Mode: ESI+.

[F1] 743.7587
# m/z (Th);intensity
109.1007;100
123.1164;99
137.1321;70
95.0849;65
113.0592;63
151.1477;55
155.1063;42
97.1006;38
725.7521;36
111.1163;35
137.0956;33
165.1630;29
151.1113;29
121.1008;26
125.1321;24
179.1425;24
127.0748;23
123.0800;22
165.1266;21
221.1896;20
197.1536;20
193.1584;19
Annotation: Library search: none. Ranked ion formulas (unconfirmed): C51H99O2+ (100% of fragment height). Top candidate: [M+H]+ of C51H98O2. Under C51H99O2+: fragment formulas: 725.7521 C51H97O+, 221.1896 C15H25O+, 197.1536 C12H21O2+, 193.1584 C13H21O+, 179.1425 C12H19O+, 165.1630 C12H21+, 165.1266 C11H17O+, 155.1063 C9H15O2+, 151.1477 C11H19+, 151.1113 C10H15O+, 137.1321 C10H17+, 137.0956 C9H13O+, 127.0748 C7H11O2+, 125.1321 C9H17+, 123.1164 C9H15+, 123.0800 C8H11O+, 121.1008 C9H13+, 113.0592 C6H9O2+, 111.1163 C8H15+, 109.1007 C8H13+, 97.1006 C7H13+, 95.0849 C7H11+. Elutes at 4277 s.

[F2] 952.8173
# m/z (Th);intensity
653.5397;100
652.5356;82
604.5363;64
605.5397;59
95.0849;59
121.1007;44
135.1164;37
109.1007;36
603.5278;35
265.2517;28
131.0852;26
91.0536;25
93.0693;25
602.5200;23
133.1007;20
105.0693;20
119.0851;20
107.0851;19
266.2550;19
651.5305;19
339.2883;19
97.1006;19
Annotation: Ion formula C61H108NO6+; adduct and structure open. Class: Glycerolipids. What was isolated is the M+2 isotope of that ion. Elutes at 4281 s.

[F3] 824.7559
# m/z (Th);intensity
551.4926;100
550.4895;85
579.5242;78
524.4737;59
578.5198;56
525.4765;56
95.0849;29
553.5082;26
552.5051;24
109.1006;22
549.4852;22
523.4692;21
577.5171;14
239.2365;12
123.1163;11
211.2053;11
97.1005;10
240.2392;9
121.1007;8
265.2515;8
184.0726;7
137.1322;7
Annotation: Ion formula probably C51H100NO6+. What was isolated is the M+2 isotope of that ion. Elutes at 4284 s.

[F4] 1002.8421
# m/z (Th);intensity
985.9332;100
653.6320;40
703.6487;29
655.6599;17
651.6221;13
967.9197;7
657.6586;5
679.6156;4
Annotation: Ion formula probably C65H112NO6+. Some main peaks are unassigned, so the spectrum may be mixed. Elutes at 4299 s.

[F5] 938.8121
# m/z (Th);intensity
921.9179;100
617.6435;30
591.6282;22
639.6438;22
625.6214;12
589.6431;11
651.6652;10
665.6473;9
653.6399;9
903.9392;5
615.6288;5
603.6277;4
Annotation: Ion formula probably C60H108NO6+. Some main peaks are unassigned, so the spectrum may be mixed. Elutes at 4301 s.

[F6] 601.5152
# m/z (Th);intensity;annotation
601.5168;100;C39H69O4+ precursor
95.0849;33;C7H11+
109.1007;23;C8H13+
121.1007;18;C9H13+
135.1165;16;C10H15+
123.1164;14;C9H15+
263.2362;12;C18H31O+
97.1006;11;C7H13+
93.0693;9;C7H9+
107.0851;9;C8H11+
265.2517;9;C18H33O+
149.1320;9;C11H17+
289.2518;8;C20H33O+
163.1477;8;C12H19+
137.1321;7;C10H17+
161.1321;5;C12H17+
545.4909;5;C36H65O3+ loss of C3H4O
247.2413;5;C18H31+
133.1007;5;C10H13+
147.1165;5;C11H15+
151.1477;5;C11H19+
111.1163;5;C8H15+
Annotation: Likely formula C39H70O5 ([M+H-H2O]+, ion C39H69O4+). Elutes at 4302 s.

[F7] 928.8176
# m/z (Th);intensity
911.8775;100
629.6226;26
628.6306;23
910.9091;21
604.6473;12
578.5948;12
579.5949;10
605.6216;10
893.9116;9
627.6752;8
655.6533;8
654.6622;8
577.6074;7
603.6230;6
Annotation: Ion formula probably C59H108NO6+. What was isolated is the M+2 isotope of that ion. Elutes at 4308 s.

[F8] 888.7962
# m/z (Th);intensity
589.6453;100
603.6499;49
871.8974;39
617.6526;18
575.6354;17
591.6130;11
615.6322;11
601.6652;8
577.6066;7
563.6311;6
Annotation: Ion formula C56H106NO6+; adduct and structure open. This scan alone may not settle the call. Elutes at 4310 s.

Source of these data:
Sample origin: Homo sapiens
Instrument: LTQ Orbitrap Velos
Time: 24 h
Material: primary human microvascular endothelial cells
Extract: MPLEx chloroform phase (lipids)
Treatment: icMERS-CoV infection
Method: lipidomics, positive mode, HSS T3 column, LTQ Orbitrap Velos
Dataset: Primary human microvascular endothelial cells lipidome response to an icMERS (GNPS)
